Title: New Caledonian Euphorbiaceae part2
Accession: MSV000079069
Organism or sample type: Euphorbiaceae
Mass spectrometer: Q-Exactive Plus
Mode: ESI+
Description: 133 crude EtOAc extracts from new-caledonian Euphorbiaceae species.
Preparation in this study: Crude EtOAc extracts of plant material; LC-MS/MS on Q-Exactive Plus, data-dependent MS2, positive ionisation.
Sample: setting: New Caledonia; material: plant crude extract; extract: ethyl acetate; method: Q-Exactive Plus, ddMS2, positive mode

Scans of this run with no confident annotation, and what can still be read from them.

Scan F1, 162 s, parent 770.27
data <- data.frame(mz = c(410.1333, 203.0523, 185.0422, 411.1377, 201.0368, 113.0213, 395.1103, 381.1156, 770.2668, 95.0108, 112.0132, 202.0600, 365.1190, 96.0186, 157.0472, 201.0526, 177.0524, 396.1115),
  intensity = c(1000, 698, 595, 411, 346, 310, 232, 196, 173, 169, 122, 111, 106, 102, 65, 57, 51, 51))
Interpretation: Likely formula C37H46O16 ([M+Na]+, ion C37H46NaO16+). The selected precursor is its M+1 isotope peak. Estimated probability 0.71.

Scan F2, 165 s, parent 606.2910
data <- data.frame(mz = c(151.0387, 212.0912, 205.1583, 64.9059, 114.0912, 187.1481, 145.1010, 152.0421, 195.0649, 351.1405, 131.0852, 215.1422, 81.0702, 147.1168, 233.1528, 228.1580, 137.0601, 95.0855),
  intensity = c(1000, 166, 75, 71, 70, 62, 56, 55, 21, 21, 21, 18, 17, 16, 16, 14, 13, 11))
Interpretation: Low-mass fragments fit 145.1010 C11H13+, 114.0912 C6H12NO+.

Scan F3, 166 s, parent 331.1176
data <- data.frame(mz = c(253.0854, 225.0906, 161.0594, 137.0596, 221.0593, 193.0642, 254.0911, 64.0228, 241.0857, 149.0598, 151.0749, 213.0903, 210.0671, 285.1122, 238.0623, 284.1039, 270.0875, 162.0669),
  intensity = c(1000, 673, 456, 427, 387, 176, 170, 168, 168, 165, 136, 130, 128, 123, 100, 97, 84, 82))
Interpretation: Unknown.

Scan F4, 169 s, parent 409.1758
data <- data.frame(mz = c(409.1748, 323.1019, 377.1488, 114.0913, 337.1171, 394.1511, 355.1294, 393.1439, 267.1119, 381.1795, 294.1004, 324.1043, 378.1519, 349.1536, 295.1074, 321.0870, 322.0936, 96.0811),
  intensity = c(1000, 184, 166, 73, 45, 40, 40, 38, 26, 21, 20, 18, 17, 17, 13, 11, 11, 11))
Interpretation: Low-mass fragments fit 114.0913 C6H12NO+, 96.0811 C6H10N+.

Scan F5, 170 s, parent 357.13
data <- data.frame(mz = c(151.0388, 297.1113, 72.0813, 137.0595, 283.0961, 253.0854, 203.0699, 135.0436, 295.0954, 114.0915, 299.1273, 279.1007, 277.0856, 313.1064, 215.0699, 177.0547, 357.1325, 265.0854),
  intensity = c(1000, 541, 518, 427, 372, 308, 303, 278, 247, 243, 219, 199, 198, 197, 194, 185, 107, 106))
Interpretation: Low-mass fragments fit 114.0915 C6H12NO+, 72.0813 C4H10N+.

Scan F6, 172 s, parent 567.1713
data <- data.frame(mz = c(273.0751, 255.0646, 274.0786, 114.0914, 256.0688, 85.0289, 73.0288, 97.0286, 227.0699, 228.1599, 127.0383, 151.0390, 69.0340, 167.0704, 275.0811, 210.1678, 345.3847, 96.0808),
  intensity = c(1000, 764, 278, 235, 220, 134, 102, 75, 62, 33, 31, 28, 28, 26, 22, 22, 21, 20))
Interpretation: Low-mass fragments fit 114.0914 C6H12NO+, 97.0286 C5H5O2+, 85.0289 C4H5O2+, 73.0288 C3H5O2+.

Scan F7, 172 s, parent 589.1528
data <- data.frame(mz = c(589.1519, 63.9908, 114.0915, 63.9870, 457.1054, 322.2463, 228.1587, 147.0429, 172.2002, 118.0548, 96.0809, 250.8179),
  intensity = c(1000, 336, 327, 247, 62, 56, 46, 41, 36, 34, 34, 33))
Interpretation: Low-mass fragments fit 114.0915 C6H12NO+, 96.0809 C6H10N+.

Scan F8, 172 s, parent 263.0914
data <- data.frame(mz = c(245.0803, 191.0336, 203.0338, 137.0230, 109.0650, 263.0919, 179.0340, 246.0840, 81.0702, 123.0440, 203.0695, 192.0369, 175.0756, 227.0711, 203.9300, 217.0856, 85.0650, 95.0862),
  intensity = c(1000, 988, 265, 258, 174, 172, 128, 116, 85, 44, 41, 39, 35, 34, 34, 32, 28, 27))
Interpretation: Low-mass fragments fit 109.0650 C7H9O+, 81.0702 C6H9+.

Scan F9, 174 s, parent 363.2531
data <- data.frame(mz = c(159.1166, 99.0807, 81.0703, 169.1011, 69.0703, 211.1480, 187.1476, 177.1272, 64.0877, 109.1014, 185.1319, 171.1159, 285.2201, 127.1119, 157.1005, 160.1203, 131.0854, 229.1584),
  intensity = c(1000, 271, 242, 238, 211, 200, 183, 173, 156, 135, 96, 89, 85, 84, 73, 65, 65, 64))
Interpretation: Low-mass fragments fit 131.0854 C10H11+, 127.1119 C8H15O+, 109.1014 C8H13+, 99.0807 C6H11O+, 81.0703 C6H9+, 69.0703 C5H9+.

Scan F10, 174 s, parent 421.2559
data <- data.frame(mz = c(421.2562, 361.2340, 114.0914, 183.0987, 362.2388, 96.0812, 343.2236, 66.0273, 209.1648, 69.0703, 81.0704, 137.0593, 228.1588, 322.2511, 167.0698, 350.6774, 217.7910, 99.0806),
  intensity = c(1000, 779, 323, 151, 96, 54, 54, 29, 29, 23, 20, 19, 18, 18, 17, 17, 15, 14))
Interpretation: Low-mass fragments fit 114.0914 C6H12NO+, 96.0812 C6H10N+.

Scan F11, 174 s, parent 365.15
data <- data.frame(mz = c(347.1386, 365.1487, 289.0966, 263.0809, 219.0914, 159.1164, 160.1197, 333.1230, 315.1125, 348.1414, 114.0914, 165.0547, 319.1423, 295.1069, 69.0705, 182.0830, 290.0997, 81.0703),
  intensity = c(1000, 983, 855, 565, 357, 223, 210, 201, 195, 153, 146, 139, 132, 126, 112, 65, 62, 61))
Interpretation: Low-mass fragments fit 114.0914 C6H12NO+, 81.0703 C6H9+, 69.0705 C5H9+.

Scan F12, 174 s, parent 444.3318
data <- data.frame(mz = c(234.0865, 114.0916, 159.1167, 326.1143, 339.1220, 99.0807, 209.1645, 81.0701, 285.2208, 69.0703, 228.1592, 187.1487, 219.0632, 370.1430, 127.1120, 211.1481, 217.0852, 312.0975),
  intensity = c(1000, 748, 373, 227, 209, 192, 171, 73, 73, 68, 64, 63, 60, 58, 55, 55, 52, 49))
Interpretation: Low-mass fragments fit 127.1120 C8H15O+, 114.0916 C6H12NO+, 99.0807 C6H11O+, 81.0701 C6H9+, 69.0703 C5H9+.

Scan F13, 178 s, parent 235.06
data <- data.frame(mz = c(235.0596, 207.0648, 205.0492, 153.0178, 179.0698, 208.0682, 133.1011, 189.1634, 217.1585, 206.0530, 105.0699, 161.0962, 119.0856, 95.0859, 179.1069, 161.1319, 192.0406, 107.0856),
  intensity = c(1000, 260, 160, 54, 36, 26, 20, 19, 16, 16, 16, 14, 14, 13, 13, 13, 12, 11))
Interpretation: Low-mass fragments fit 105.0699 C8H9+, 95.0859 C7H11+.

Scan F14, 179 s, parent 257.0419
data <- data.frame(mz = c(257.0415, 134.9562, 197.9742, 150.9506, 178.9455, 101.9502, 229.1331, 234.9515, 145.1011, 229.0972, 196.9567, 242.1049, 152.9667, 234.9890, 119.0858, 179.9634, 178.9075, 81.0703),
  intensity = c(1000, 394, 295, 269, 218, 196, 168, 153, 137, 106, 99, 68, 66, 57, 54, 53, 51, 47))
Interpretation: Unknown.

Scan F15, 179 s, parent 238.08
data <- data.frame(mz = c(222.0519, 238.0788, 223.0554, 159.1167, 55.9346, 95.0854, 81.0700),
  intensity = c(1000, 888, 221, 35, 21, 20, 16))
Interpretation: Best ion formula, uncertain: C12H13O5+. The selected precursor is its M+1 isotope peak. Estimated probability 0.60.
